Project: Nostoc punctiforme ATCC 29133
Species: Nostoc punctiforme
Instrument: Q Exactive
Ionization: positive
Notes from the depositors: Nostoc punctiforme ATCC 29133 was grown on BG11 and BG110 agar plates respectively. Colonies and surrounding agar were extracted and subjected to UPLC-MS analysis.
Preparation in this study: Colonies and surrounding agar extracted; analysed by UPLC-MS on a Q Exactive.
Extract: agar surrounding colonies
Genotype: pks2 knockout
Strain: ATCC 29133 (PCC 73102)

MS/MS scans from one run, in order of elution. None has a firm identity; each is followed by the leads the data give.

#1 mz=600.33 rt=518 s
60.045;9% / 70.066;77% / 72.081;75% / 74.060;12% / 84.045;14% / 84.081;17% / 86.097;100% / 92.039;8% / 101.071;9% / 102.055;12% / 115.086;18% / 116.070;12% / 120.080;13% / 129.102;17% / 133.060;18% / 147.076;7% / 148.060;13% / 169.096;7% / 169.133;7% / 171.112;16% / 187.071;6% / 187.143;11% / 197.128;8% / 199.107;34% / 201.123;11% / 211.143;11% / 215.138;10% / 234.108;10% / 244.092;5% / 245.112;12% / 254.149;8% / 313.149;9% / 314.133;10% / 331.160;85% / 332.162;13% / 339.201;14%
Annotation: By mass alone: 147.076 C5H11N2O3+, 129.102 C6H13N2O+, 120.080 C8H10N+, 116.070 C5H10NO2+, 115.086 C5H11N2O+, 102.055 C4H8NO2+, 101.071 C4H9N2O+, 86.097 C5H12N+, 84.081 C5H10N+, 84.045 C4H6NO+, 74.060 C3H8NO+, 72.081 C4H10N+, 70.066 C4H8N+, 60.045 C2H6NO+. No formula scored well. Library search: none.

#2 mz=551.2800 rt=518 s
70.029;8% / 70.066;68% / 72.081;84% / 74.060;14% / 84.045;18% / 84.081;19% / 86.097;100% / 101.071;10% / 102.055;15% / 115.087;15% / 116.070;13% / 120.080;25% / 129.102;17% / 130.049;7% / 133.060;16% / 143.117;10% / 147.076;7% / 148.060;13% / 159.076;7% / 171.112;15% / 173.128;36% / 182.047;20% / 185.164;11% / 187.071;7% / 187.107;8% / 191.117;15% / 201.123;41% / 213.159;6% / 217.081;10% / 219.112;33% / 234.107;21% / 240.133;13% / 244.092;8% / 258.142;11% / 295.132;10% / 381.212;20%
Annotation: By mass alone: 159.076 C6H11N2O3+, 147.076 C5H11N2O3+, 130.049 C5H8NO3+, 120.080 C8H10N+, 116.070 C5H10NO2+, 115.087 C5H11N2O+, 102.055 C4H8NO2+, 101.071 C4H9N2O+, 86.097 C5H12N+, 84.081 C5H10N+, 84.045 C4H6NO+, 74.060 C3H8NO+, 72.081 C4H10N+, 70.066 C4H8N+, 70.029 C3H4NO+. No formula scored well. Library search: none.

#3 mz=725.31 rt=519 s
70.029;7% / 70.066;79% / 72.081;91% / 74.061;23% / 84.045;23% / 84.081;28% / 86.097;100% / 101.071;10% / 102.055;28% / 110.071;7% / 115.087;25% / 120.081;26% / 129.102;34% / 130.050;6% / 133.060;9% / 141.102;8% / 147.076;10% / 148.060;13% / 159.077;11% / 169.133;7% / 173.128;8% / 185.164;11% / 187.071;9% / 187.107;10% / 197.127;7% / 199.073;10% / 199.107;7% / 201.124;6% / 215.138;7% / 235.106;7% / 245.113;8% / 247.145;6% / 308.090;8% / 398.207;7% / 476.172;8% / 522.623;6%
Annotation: By mass alone: 173.128 C8H17N2O2+, 169.133 C9H17N2O+, 147.076 C5H11N2O3+, 130.050 C5H8NO3+, 129.102 C6H13N2O+, 120.081 C8H10N+, 115.087 C5H11N2O+, 110.071 C5H8N3+, 102.055 C4H8NO2+, 101.071 C4H9N2O+, 86.097 C5H12N+, 84.081 C5H10N+, 84.045 C4H6NO+, 74.061 C3H8NO+, 72.081 C4H10N+, 70.066 C4H8N+, 70.029 C3H4NO+. No formula scored well. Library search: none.

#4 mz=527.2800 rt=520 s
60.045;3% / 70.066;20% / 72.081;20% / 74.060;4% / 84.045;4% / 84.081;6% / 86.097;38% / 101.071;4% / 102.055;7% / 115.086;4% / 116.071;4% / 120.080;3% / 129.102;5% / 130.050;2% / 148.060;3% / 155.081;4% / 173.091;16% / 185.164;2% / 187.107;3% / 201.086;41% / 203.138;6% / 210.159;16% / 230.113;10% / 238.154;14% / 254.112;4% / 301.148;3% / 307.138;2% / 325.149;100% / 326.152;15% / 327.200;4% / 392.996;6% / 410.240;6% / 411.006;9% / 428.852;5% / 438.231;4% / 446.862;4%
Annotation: By mass alone: 173.091 C7H13N2O3+, 102.055 C4H8NO2+, 86.097 C5H12N+, 84.081 C5H10N+, 72.081 C4H10N+, 70.066 C4H8N+. No formula scored well. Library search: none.

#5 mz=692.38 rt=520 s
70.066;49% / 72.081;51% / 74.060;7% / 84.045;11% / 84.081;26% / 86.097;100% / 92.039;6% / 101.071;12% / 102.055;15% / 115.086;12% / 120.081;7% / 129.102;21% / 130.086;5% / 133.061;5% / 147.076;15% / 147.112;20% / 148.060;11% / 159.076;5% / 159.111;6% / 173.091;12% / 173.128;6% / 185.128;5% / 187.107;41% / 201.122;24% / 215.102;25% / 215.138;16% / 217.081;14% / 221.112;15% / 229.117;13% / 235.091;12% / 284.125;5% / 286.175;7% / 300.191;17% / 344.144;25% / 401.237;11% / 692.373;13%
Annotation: By mass alone: 173.091 C7H13N2O3+, 147.112 C6H15N2O2+, 147.076 C5H11N2O3+, 120.081 C8H10N+, 115.086 C5H11N2O+, 102.055 C4H8NO2+, 101.071 C4H9N2O+, 86.097 C5H12N+, 84.081 C5H10N+, 84.045 C4H6NO+, 74.060 C3H8NO+, 72.081 C4H10N+, 70.066 C4H8N+. No formula scored well. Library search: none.

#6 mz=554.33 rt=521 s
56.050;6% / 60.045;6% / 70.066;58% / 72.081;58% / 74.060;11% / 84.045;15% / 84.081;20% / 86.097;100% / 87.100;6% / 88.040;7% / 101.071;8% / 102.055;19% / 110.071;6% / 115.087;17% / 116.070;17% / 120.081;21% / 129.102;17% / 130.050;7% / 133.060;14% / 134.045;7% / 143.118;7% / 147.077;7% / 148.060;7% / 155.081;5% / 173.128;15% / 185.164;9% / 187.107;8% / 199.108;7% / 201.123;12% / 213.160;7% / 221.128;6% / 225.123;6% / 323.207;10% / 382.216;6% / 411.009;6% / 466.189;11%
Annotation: By mass alone: 155.081 C7H11N2O2+, 147.077 C5H11N2O3+, 143.118 C7H15N2O+, 130.050 C5H8NO3+, 129.102 C6H13N2O+, 120.081 C8H10N+, 116.070 C5H10NO2+, 115.087 C5H11N2O+, 110.071 C5H8N3+, 102.055 C4H8NO2+, 101.071 C4H9N2O+, 88.040 C3H6NO2+, 86.097 C5H12N+, 84.081 C5H10N+, 84.045 C4H6NO+, 74.060 C3H8NO+, 72.081 C4H10N+, 70.066 C4H8N+. No formula scored well. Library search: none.

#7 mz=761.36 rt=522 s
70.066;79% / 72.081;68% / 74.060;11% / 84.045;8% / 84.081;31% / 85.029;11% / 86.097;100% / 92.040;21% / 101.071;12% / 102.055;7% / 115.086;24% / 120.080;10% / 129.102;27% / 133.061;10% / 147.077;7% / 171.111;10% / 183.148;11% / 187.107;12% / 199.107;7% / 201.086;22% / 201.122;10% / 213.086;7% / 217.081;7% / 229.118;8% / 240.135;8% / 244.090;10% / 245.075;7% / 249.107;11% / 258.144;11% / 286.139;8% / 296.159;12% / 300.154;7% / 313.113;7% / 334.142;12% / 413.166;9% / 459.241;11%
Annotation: By mass alone: 120.080 C8H10N+, 115.086 C5H11N2O+, 102.055 C4H8NO2+, 101.071 C4H9N2O+, 86.097 C5H12N+, 85.029 C4H5O2+, 84.081 C5H10N+, 84.045 C4H6NO+, 74.060 C3H8NO+, 72.081 C4H10N+, 70.066 C4H8N+. No formula scored well. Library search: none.

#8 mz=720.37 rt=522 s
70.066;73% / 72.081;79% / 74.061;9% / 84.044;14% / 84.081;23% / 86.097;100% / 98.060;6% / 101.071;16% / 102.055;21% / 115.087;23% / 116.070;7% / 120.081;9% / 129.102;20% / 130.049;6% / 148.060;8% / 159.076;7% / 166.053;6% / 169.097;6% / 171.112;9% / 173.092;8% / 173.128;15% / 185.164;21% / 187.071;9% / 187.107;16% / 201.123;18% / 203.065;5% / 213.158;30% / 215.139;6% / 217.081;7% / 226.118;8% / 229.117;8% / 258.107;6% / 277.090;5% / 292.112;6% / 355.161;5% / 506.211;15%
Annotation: By mass alone: 173.092 C7H13N2O3+, 169.097 C8H13N2O2+, 159.076 C6H11N2O3+, 130.049 C5H8NO3+, 129.102 C6H13N2O+, 120.081 C8H10N+, 116.070 C5H10NO2+, 115.087 C5H11N2O+, 102.055 C4H8NO2+, 101.071 C4H9N2O+, 98.060 C5H8NO+, 86.097 C5H12N+, 84.081 C5H10N+, 84.044 C4H6NO+, 74.061 C3H8NO+, 72.081 C4H10N+, 70.066 C4H8N+. No formula scored well. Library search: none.

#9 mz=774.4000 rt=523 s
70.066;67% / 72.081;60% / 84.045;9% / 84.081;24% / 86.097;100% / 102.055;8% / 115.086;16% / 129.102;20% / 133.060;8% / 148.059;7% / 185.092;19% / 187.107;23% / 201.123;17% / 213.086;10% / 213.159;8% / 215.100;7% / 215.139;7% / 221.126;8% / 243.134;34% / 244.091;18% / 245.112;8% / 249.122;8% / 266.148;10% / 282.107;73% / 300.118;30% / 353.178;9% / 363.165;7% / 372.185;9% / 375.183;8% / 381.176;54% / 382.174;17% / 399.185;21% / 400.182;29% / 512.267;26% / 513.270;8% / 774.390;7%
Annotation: By mass alone: 115.086 C5H11N2O+, 102.055 C4H8NO2+, 86.097 C5H12N+, 84.081 C5H10N+, 84.045 C4H6NO+, 72.081 C4H10N+, 70.066 C4H8N+. No formula scored well. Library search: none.

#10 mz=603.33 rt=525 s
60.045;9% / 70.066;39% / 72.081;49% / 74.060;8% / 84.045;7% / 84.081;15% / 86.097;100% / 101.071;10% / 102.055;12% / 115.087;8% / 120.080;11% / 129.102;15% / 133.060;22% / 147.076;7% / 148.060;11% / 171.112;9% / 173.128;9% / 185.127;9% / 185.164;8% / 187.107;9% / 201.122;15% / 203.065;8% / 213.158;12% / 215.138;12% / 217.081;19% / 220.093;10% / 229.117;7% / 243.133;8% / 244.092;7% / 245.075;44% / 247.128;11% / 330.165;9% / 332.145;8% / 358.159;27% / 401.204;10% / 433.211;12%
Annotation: By mass alone: 147.076 C5H11N2O3+, 120.080 C8H10N+, 115.087 C5H11N2O+, 102.055 C4H8NO2+, 101.071 C4H9N2O+, 86.097 C5H12N+, 84.081 C5H10N+, 84.045 C4H6NO+, 74.060 C3H8NO+, 72.081 C4H10N+, 70.066 C4H8N+, 60.045 C2H6NO+. No formula scored well. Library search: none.

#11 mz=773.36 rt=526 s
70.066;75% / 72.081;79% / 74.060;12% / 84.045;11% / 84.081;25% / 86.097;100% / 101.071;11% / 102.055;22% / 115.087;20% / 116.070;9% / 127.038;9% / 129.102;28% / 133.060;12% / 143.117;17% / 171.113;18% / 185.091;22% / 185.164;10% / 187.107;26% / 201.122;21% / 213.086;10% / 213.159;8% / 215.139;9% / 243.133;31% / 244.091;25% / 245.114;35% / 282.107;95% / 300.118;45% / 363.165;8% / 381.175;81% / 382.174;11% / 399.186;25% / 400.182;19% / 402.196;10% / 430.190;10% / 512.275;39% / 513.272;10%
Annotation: By mass alone: 171.113 C8H15N2O2+, 116.070 C5H10NO2+, 115.087 C5H11N2O+, 102.055 C4H8NO2+, 101.071 C4H9N2O+, 86.097 C5H12N+, 84.081 C5H10N+, 84.045 C4H6NO+, 74.060 C3H8NO+, 72.081 C4H10N+, 70.066 C4H8N+. No formula scored well. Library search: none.

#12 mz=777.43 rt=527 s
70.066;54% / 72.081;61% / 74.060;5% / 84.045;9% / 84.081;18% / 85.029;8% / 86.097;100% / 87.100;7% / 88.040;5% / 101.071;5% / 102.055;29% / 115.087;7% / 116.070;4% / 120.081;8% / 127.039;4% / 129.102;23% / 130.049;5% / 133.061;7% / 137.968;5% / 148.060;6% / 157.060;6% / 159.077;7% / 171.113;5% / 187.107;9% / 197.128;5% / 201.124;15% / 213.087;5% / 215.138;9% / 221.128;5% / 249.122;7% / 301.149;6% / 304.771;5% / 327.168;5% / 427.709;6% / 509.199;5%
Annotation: By mass alone: 159.077 C6H11N2O3+, 157.060 C6H9N2O3+, 129.102 C6H13N2O+, 120.081 C8H10N+, 115.087 C5H11N2O+, 102.055 C4H8NO2+, 86.097 C5H12N+, 85.029 C4H5O2+, 84.045 C4H6NO+, 72.081 C4H10N+, 70.066 C4H8N+. No formula scored well. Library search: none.

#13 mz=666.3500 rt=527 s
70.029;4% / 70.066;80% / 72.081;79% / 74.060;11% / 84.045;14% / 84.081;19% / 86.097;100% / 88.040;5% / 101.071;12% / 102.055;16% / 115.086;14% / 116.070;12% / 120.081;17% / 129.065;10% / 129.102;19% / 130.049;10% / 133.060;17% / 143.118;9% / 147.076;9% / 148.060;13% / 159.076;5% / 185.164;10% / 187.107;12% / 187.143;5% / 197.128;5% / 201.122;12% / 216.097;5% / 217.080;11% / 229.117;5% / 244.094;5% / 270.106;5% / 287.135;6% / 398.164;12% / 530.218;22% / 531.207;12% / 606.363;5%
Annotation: By mass alone: 159.076 C6H11N2O3+, 147.076 C5H11N2O3+, 143.118 C7H15N2O+, 130.049 C5H8NO3+, 129.102 C6H13N2O+, 129.065 C5H9N2O2+, 120.081 C8H10N+, 116.070 C5H10NO2+, 115.086 C5H11N2O+, 102.055 C4H8NO2+, 101.071 C4H9N2O+, 86.097 C5H12N+, 84.081 C5H10N+, 84.045 C4H6NO+, 74.060 C3H8NO+, 72.081 C4H10N+, 70.066 C4H8N+. No formula scored well. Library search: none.

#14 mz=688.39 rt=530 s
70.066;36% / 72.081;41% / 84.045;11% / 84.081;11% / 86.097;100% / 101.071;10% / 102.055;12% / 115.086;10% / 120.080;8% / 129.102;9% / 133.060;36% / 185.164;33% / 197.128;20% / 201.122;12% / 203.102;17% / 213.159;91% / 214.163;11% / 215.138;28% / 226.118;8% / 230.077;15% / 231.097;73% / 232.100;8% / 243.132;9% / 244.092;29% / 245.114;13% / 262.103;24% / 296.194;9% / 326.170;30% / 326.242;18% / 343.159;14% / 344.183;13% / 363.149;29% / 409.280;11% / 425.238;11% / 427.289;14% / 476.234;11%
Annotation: By mass alone: 120.080 C8H10N+, 115.086 C5H11N2O+, 102.055 C4H8NO2+, 101.071 C4H9N2O+, 86.097 C5H12N+, 84.081 C5H10N+, 84.045 C4H6NO+, 72.081 C4H10N+, 70.066 C4H8N+. No formula scored well. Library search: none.

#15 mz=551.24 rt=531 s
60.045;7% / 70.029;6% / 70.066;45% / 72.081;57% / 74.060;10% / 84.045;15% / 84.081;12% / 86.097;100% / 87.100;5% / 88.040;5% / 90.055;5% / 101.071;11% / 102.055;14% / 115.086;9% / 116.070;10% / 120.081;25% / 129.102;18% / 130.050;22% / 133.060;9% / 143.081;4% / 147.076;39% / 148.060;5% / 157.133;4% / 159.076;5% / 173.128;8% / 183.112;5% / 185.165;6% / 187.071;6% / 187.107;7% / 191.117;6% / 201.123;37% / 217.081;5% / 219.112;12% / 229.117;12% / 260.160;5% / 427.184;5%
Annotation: By mass alone: 147.076 C5H11N2O3+, 130.050 C5H8NO3+, 129.102 C6H13N2O+, 120.081 C8H10N+, 116.070 C5H10NO2+, 115.086 C5H11N2O+, 102.055 C4H8NO2+, 101.071 C4H9N2O+, 88.040 C3H6NO2+, 86.097 C5H12N+, 84.081 C5H10N+, 84.045 C4H6NO+, 74.060 C3H8NO+, 72.081 C4H10N+, 70.066 C4H8N+, 70.029 C3H4NO+. No formula scored well. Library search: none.

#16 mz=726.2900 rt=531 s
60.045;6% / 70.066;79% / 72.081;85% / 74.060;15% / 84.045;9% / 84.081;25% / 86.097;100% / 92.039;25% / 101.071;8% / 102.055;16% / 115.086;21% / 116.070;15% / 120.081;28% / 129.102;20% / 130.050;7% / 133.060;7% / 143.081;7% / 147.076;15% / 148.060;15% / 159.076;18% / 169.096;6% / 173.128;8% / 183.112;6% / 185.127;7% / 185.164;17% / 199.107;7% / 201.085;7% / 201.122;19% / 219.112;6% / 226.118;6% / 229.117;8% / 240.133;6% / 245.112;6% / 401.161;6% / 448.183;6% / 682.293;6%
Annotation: By mass alone: 173.128 C8H17N2O2+, 159.076 C6H11N2O3+, 147.076 C5H11N2O3+, 143.081 C6H11N2O2+, 130.050 C5H8NO3+, 129.102 C6H13N2O+, 120.081 C8H10N+, 116.070 C5H10NO2+, 115.086 C5H11N2O+, 102.055 C4H8NO2+, 101.071 C4H9N2O+, 86.097 C5H12N+, 84.081 C5H10N+, 84.045 C4H6NO+, 74.060 C3H8NO+, 72.081 C4H10N+, 70.066 C4H8N+, 60.045 C2H6NO+. No formula scored well. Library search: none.
